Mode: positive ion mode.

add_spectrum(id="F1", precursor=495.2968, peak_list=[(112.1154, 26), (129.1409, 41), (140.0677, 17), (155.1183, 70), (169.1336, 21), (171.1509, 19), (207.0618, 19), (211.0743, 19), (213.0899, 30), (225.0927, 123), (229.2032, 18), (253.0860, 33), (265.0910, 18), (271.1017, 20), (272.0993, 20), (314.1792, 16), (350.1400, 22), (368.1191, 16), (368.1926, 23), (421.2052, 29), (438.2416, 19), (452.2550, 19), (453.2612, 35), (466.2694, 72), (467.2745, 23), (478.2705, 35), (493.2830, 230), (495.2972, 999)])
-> Likely formula C28H38N4O4 ([M+H]+, ion C28H39N4O4+). RT = 2.4 min.
Candidates for C28H38N4O4 [M+H]+, with the chance of each: O=C1CC(c2ccc(O)cc2)NCCCNCCCCN(C(=O)C=Cc2ccc(O)cc2)CCCN1 0.09; O=C1CC2NCCCNCCCCN(CCCN1)C(=O)CCc1ccc(O)c(c1)Oc1ccc2cc1 (in silico) 0.09; other 0.82
Annotated peaks: 155.1183 C8H15N2O+; 169.1336 C9H17N2O+; 225.0927 C15H13O2+; 229.2032 C11H25N4O+; 253.0860 C16H13O3+; 350.1400 C21H20NO4+; 452.2550 C26H34N3O4+ loss of C2H5N; 466.2694 C27H36N3O4+ loss of CH3N; 478.2705 C28H36N3O4+ loss of NH3; 495.2972 C28H39N4O4+ (precursor)

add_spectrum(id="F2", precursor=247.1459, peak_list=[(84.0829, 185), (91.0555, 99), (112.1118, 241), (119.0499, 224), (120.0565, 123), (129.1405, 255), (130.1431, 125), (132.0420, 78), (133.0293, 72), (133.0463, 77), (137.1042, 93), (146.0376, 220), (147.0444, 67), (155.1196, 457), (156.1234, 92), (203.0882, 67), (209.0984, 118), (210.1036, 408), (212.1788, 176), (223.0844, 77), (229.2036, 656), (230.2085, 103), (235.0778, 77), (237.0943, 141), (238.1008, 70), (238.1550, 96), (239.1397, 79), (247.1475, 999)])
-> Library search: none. Formula: undetermined. Fragments with one fitting formula: 112.1118 C7H14N+, 91.0555 C7H7+. RT = 2.5 min

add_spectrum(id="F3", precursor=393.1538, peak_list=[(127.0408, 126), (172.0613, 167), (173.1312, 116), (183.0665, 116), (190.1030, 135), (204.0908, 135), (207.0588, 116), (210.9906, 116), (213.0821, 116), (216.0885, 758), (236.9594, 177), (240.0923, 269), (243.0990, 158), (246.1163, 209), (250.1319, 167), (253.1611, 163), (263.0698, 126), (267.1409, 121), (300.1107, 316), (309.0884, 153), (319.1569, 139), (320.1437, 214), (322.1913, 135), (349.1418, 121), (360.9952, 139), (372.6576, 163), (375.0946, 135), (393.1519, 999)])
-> Best ion formula, uncertain: C16H21N6O6+. This scan alone may not settle the call. RT = 2.3 min.
Candidates for C16H20N6O6 [M+H]+, with the chance of each: COC(=O)NC(C(=O)OC)C(O)Cc1c(C)nc2n(C)c3nc[nH]c3c(=O)n12 0.25; other 0.75
Annotated peaks: 213.0821 C4H13N4O6+; 240.0923 C5H14N5O6+; 300.1107 C14H14N5O3+ loss of C2H7NO3; 393.1519 C16H21N6O6+ (precursor)

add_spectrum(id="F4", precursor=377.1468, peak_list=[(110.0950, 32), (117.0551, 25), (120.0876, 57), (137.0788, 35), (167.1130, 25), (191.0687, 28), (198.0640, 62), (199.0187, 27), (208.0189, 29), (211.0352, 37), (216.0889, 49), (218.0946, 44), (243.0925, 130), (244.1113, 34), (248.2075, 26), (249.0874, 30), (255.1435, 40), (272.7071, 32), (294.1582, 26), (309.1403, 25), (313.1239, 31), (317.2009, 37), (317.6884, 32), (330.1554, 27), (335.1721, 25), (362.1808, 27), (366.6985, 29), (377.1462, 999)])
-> Best ion formula, uncertain: C17H21N4O6+. This scan alone may not settle the call. RT = 2.3 min

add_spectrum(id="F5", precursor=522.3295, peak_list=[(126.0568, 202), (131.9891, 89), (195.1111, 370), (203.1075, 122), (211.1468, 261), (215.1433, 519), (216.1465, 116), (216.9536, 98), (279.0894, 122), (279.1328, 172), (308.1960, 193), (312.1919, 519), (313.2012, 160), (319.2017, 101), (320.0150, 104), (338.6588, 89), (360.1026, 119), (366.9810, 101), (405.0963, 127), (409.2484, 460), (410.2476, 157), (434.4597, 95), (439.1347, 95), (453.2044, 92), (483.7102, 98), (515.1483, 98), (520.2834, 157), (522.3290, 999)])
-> Best ion formula, uncertain: C26H44N5O6+. RT = 2.5 min.
Annotated peaks: 203.1075 C13H15O2+; 211.1468 C16H19+; 215.1433 C15H19O+; 308.1960 C16H26N3O3+; 312.1919 C15H26N3O4+; 319.2017 C18H27N2O3+; 409.2484 C25H33N2O3+; 522.3290 C26H44N5O6+ (precursor)

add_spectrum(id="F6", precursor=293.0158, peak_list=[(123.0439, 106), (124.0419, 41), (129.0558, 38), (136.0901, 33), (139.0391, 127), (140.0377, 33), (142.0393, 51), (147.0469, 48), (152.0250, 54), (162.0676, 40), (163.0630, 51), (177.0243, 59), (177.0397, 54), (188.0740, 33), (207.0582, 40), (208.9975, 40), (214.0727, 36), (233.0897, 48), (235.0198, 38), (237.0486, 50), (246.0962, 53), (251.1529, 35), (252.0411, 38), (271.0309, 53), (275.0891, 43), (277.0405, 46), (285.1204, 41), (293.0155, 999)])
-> Best ion formula, uncertain: C9H10N4NaO2S2+. This scan alone may not settle the call. RT = 2.2 min

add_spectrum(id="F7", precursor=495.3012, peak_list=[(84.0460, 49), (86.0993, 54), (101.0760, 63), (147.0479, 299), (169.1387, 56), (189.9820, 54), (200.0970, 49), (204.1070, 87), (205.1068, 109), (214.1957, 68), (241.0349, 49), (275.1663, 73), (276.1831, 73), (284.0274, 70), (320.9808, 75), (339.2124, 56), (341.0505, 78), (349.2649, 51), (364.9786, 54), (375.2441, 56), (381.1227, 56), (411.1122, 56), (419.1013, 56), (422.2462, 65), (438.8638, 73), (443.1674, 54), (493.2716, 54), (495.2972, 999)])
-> Best ion formula, uncertain: C28H39N4O4+. This scan alone may not settle the call. RT = 2.3 min

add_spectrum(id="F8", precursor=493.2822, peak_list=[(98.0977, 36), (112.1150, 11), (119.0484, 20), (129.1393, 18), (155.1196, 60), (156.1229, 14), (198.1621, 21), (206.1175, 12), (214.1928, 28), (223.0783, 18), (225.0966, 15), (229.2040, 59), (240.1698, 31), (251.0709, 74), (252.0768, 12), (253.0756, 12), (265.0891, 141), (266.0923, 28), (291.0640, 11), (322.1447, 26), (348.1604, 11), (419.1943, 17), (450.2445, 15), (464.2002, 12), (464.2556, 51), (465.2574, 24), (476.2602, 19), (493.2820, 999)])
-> [M+H]+ of C28H36N4O4; a weak lead is O=C1CC2NCCCNCCCCN(CCCN1)C(=O)C1c3c(cccc32)OC1c1ccc(O)cc1 or something close to it. RT = 2.4 min.
Candidates for C28H36N4O4 [M+H]+, with the chance of each: O=C1C2c3cc(ccc3OC2c2ccc(O)cc2)C2CC(O)=NCCCN1CCCCNCCCN2 0.27; O=C1CC2NCCCNCCCCN(CCCN1)C(=O)C=Cc1ccc(O)c(c1)Oc1ccc2cc1 0.15; O=C1CC2NCCCNCCCCN(CCCN1)C(=O)C1c3c(cccc32)OC1c1ccc(O)cc1 0.14; other 0.44
Annotated peaks: 98.0977 C6H12N+; 119.0484 C8H7O+; 129.1393 C7H17N2+; 206.1175 C12H16NO2+; 225.0966 C9H13N4O3+; 240.1698 C12H22N3O2+; 251.0709 C16H11O3+; 322.1447 C20H20NO3+; 348.1604 C22H22NO3+; 419.1943 C25H27N2O4+ loss of C3H10N2; 464.2556 C27H34N3O4+ loss of CH3N; 493.2820 C28H37N4O4+ (precursor)

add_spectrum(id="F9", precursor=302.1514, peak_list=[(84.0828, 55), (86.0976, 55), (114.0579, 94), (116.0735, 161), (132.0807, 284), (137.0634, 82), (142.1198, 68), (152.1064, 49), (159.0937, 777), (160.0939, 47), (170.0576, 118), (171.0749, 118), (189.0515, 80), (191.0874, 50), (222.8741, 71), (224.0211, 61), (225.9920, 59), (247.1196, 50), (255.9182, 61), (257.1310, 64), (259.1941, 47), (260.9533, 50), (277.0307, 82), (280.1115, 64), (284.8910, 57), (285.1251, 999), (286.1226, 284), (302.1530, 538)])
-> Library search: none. Tentative formulas, best first: C14H25NO4P+ (score 0.70, explains 48%). Assuming C14H25NO4P+: peaks explained: 286.1226 C13H21NO4P+, 285.1251 C14H22O4P+, 257.1310 C13H22O3P+, 170.0576 C4H13NO4P+, 152.1064 C9H14NO+. Losses from the precursor: NH3 to 285.1251. RT = 2.3 min

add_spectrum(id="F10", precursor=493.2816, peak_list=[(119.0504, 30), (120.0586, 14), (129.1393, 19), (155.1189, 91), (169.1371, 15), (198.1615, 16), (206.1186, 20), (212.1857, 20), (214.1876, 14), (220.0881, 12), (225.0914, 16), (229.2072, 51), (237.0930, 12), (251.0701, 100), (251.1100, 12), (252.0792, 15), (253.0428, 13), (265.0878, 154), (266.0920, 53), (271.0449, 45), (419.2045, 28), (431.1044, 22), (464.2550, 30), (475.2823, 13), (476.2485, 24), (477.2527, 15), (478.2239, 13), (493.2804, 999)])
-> Likely formula C28H36N4O4 ([M+H]+, ion C28H37N4O4+). RT = 2.4 min.
Candidates for C28H36N4O4 [M+H]+, with the chance of each: O=C1C2c3cc(ccc3OC2c2ccc(O)cc2)C2CC(O)=NCCCN1CCCCNCCCN2 0.27; O=C1CC2NCCCNCCCCN(CCCN1)C(=O)C=Cc1ccc(O)c(c1)Oc1ccc2cc1 0.15; O=C1CC2NCCCNCCCCN(CCCN1)C(=O)C1c3c(cccc32)OC1c1ccc(O)cc1 0.14; other 0.44
Annotated peaks: 119.0504 C8H7O+; 129.1393 C7H17N2+; 155.1189 C8H15N2O+; 206.1186 C12H16NO2+; 220.0881 C14H10N3+; 225.0914 C15H13O2+; 237.0930 C16H13O2+; 251.0701 C16H11O3+; 252.0792 C19H10N+; 265.0878 C17H13O3+; 271.0449 C12H7N4O4+; 464.2550 C27H34N3O4+ loss of CH3N; 477.2527 C27H33N4O4+ loss of CH4; 493.2804 C28H37N4O4+ (precursor)

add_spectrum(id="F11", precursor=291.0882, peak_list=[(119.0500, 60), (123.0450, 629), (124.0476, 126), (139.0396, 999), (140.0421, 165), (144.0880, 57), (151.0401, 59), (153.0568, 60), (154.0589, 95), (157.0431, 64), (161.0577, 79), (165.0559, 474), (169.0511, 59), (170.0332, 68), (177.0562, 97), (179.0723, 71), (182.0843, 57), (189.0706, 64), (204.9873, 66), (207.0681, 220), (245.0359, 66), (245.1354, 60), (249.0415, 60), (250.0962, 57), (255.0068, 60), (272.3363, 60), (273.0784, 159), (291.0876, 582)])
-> [M+H]+ of C15H14O6; a weak lead is epicatechin, Oc1cc(O)c2c(c1)OC(c1ccc(O)c(O)c1)C(O)C2 or something close to it. Class: Flavonoids. RT = 2.2 min.
Candidates for C15H14O6 [M+H]+, with the chance of each: epicatechin, Oc1cc(O)c2c(c1)OC(c1ccc(O)c(O)c1)C(O)C2 0.11; 2-(2,3-dihydroxyphenyl)-3,4-dihydro-2H-chromene-3,5,7-triol, Oc1cc(O)c2c(c1)OC(c1cccc(O)c1O)C(O)C2 0.08; other 0.81
Annotated peaks: 119.0500 C8H7O+; 123.0450 C7H7O2+; 139.0396 C7H7O3+; 151.0401 C8H7O3+; 165.0559 C9H9O3+; 249.0415 C12H9O6+ loss of C3H6; 291.0876 C15H15O6+ (precursor)

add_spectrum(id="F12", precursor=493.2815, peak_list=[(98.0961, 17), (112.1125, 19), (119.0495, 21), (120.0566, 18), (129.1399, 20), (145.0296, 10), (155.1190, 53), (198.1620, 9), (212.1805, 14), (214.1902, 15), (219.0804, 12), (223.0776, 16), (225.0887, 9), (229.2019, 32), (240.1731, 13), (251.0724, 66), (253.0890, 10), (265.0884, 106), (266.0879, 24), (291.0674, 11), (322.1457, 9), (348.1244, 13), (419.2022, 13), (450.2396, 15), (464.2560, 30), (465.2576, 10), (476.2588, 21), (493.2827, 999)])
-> [M+H]+ of C28H36N4O4; a weak lead is O=C1CC2NCCCNCCCCN(CCCN1)C(=O)C1c3c(cccc32)OC1c1ccc(O)cc1 or something close to it. RT = 2.5 min.
Candidates for C28H36N4O4 [M+H]+, with the chance of each: O=C1C2c3cc(ccc3OC2c2ccc(O)cc2)C2CC(O)=NCCCN1CCCCNCCCN2 0.27; O=C1CC2NCCCNCCCCN(CCCN1)C(=O)C=Cc1ccc(O)c(c1)Oc1ccc2cc1 0.15; O=C1CC2NCCCNCCCCN(CCCN1)C(=O)C1c3c(cccc32)OC1c1ccc(O)cc1 0.14; other 0.44
Annotated peaks: 98.0961 C6H12N+; 112.1125 C7H14N+; 119.0495 C8H7O+; 120.0566 C6H6N3+; 129.1399 C7H17N2+; 145.0296 C9H5O2+; 155.1190 C8H15N2O+; 214.1902 C11H24N3O+; 219.0804 C16H11O+; 225.0887 C10H13N2O4+; 229.2019 C11H25N4O+; 240.1731 C17H22N+; 291.0674 C18H11O4+; 322.1457 C20H20NO3+; 348.1244 C21H18NO4+; 450.2396 C26H32N3O4+ loss of C2H5N; 464.2560 C27H34N3O4+ loss of CH3N; 493.2827 C28H37N4O4+ (precursor)

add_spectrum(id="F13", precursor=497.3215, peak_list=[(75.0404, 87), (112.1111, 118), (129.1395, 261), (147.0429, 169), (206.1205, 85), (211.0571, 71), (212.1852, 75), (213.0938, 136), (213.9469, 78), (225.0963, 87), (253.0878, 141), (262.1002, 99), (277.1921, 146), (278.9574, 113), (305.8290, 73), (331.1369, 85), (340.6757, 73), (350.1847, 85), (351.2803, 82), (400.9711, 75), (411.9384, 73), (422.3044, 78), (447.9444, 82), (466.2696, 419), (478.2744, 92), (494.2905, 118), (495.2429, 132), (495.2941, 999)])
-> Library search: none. Formula: undetermined. Fragments with one fitting formula: 129.1395 C7H17N2+, 112.1111 C7H14N+. RT = 2.4 min

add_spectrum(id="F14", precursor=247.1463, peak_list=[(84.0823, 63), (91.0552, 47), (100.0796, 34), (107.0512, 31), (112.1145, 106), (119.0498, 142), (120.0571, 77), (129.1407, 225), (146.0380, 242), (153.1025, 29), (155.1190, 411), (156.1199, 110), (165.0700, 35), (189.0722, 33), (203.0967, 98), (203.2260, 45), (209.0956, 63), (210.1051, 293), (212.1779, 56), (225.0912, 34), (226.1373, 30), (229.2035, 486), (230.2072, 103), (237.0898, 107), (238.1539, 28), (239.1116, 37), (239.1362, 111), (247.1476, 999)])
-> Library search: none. Formula: undetermined. Fragments with one fitting formula: 155.1190 C8H15N2O+, 91.0552 C7H7+. RT = 2.5 min

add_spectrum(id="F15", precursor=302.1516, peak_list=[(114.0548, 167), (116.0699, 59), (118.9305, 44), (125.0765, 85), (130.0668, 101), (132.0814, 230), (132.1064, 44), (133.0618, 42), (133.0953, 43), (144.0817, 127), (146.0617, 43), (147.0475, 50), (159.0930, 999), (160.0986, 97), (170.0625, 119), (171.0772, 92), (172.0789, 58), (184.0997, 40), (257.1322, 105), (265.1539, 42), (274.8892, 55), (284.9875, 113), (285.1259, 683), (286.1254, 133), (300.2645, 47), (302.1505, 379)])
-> [M+H]+ of C16H19N3O3; probably trp-pro, NC(Cc1c[nH]c2ccccc12)C(=O)N1CCCC1C(=O)O or a near isomer. Class: Carboxylic acids and derivatives. This scan alone may not settle the call. RT = 2.3 min.
Candidates for C16H19N3O3 [M+H]+, with the chance of each: trp-pro, NC(Cc1c[nH]c2ccccc12)C(=O)N1CCCC1C(=O)O 0.87; other 0.13
Annotated peaks: 114.0548 C5H8NO2+; 116.0699 C5H10NO2+; 132.0814 C9H10N+; 133.0618 C4H9N2O3+; 144.0817 C10H10N+; 159.0930 C10H11N2+; 171.0772 C7H11N2O3+; 302.1505 C16H20N3O3+ (precursor)

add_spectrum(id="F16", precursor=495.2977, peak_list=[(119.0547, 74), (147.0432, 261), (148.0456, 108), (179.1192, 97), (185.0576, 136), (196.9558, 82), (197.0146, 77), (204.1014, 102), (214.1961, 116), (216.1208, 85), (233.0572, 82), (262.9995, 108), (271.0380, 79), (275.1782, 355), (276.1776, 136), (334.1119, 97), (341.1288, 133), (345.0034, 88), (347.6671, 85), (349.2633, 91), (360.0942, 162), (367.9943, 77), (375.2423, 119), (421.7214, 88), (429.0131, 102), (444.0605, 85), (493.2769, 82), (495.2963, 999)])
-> Composition C28H39N4O4+; not identified further. This scan alone may not settle the call. RT = 2.3 min

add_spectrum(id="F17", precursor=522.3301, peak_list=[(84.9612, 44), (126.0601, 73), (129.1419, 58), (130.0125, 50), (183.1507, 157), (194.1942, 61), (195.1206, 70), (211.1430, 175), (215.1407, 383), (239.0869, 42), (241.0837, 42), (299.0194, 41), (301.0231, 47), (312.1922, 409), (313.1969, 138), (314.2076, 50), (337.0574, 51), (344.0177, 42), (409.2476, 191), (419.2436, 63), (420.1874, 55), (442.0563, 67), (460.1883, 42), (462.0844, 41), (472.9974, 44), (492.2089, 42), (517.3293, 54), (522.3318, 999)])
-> Likely formula C26H43N5O6 ([M+H]+, ion C26H44N5O6+). Class: Polypeptides. This scan alone may not settle the call. RT = 2.5 min.
Candidates for C26H43N5O6 [M+H]+, with the chance of each: CCC(C)C(N)C(=O)N1CCCC1C(=O)N1CCCC1C(=O)N1CCCC1C(=O)NC(C(=O)O)C(C)C (in silico) 0.08; CC(C)CC(N)C(=O)N1CCCC1C(=O)N1CCCC1C(=O)N1CCCC1C(=O)NC(C(=O)O)C(C)C (in silico) 0.07; other 0.85
Annotated peaks: 183.1507 C10H19N2O+; 215.1407 C10H19N2O3+; 239.0869 C19H11+; 241.0837 C10H13N2O5+; 312.1922 C15H26N3O4+; 314.2076 C15H28N3O4+; 522.3318 C26H44N5O6+ (precursor)

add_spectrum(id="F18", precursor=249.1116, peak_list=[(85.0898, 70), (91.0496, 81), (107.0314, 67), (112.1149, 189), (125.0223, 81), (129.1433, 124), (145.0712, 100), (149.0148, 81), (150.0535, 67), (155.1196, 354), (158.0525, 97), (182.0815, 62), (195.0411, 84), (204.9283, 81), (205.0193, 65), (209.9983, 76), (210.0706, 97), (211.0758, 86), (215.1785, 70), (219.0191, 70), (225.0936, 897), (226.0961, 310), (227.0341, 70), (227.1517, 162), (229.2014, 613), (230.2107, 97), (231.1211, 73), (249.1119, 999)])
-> Best ion formula, uncertain: C12H18NaO4+. This scan alone may not settle the call. Much of the strong signal is not assigned to this ion. RT = 2.3 min

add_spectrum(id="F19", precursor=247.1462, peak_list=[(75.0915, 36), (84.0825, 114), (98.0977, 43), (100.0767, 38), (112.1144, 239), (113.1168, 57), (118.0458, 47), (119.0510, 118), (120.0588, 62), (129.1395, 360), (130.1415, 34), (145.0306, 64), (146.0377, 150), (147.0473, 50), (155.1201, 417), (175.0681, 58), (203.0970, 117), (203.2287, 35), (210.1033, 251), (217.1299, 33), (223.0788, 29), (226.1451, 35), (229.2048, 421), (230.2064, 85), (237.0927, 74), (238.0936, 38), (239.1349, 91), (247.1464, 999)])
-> Best ion formula, uncertain: C14H19N2O2+. This scan alone may not settle the call. Much of the strong signal is not assigned to this ion. RT = 2.5 min

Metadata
Organism or sample type: Homo sapiens
MS platform: impact
Time: day 12
Material: feces
Method: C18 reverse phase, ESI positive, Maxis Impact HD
Clinical group: healthy
Extract: ethanol-water (9:1)
Study: Malawi Legume Study
Tags: Stool, metabolomics
